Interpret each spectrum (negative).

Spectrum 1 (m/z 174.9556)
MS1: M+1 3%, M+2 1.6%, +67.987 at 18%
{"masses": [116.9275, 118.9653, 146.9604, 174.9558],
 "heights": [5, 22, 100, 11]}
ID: Reads as calcium adduct ion (CaC3H3O6-). RT = 5.8 min

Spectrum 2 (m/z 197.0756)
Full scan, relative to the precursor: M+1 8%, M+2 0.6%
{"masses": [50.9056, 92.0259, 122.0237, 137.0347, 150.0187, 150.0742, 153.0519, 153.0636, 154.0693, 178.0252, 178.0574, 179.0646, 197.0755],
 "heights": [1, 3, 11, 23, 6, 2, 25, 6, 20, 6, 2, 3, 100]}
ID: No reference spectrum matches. No formula scored well. Precursor loses H2O to 179.0646, HNCO to 154.0693. RT = 5.8 min

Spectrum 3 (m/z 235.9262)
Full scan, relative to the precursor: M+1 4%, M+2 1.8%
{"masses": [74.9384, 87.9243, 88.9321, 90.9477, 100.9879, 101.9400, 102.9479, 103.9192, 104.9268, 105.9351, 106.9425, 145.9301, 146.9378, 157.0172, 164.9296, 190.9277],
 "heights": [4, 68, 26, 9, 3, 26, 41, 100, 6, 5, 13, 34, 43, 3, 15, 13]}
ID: Likely inorganic or metal-containing ion. RT = 6.5 min

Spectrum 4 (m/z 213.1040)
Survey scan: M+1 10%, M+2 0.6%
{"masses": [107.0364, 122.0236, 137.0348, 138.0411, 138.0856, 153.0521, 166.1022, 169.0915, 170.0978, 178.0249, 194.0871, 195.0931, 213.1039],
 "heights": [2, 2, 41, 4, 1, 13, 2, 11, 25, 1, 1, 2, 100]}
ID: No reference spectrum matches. No formula scored well. Precursor loses HNCO to 170.0978. RT = 6.8 min

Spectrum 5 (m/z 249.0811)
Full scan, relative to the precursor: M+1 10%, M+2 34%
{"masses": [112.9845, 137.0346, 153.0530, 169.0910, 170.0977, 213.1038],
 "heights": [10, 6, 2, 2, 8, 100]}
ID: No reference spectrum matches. Tentative formulas, best first: C11H19ClO2P- 0.13. Precursor loses HCl to 213.1038. RT = 6.9 min

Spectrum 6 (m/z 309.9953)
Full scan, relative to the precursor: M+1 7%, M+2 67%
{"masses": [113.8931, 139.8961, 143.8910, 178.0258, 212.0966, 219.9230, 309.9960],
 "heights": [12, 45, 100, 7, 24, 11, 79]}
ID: Likely inorganic or metal-containing ion. RT = 6.9 min

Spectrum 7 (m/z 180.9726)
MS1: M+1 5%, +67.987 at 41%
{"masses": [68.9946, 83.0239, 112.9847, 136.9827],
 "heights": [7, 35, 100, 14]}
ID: Likely inorganic or metal-containing ion. RT = 6.9 min

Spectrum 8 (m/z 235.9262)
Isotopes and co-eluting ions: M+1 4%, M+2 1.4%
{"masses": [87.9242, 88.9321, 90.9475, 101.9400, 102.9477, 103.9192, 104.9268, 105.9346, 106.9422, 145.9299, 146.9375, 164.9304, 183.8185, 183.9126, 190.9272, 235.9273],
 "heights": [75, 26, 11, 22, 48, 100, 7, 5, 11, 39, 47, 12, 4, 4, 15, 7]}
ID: Likely inorganic or metal-containing ion. RT = 7.2 min

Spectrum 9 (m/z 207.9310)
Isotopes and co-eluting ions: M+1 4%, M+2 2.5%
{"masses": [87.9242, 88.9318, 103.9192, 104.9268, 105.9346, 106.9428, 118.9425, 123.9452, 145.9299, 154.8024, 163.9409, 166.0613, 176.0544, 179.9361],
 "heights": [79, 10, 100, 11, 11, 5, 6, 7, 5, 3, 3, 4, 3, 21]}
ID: Likely inorganic or metal-containing ion. RT = 7.5 min

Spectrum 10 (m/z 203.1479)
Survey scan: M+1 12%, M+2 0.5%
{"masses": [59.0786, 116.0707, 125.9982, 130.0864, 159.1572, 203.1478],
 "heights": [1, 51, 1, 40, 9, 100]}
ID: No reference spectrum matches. No formula scored well. Precursor loses CO2 to 159.1572. RT = 7.5 min

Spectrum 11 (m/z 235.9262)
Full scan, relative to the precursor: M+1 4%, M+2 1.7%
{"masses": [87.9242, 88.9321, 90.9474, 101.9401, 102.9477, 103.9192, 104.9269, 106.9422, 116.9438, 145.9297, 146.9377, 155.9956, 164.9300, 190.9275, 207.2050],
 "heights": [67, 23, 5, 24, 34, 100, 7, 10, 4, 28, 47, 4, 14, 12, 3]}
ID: Likely inorganic or metal-containing ion. RT = 7.7 min

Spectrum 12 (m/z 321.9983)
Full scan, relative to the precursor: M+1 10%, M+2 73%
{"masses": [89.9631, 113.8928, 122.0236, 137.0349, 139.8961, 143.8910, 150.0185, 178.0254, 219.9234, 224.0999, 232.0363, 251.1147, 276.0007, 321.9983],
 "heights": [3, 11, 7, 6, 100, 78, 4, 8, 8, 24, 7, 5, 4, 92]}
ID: Likely inorganic or metal-containing ion. RT = 8.0 min

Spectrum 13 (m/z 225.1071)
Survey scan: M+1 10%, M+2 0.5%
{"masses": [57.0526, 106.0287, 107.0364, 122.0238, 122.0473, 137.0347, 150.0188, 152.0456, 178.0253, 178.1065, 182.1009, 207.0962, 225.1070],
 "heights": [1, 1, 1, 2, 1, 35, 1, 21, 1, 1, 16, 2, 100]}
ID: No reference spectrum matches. No formula scored well. Precursor loses HNCO to 182.1009. RT = 8.2 min

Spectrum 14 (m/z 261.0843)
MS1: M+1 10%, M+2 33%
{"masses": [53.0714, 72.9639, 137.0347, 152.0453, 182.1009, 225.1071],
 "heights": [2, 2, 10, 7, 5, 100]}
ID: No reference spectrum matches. Tentative formulas, best first: C16H15ClF- 0.08. Precursor loses HCl to 225.1071. RT = 8.2 min

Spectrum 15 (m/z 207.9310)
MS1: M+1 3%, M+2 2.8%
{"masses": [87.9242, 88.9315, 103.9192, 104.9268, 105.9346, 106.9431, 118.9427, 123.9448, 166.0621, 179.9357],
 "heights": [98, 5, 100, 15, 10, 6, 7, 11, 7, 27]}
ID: Likely inorganic or metal-containing ion. RT = 8.2 min

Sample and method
Species: Homo sapiens
Mass spectrometer: Thermo Q Exactive HF hybrid Orbitrap
Time: infancy
Clinical group: no peanut allergy
Method: reversed phase C18, negative mode, targeted PRM, derivatized SCFA
Material: stool
This injection: treatment: control_infant; chromatography: Reversed phase; Acquity BEH C18 (150 x 2mm, 1.7um)
Project: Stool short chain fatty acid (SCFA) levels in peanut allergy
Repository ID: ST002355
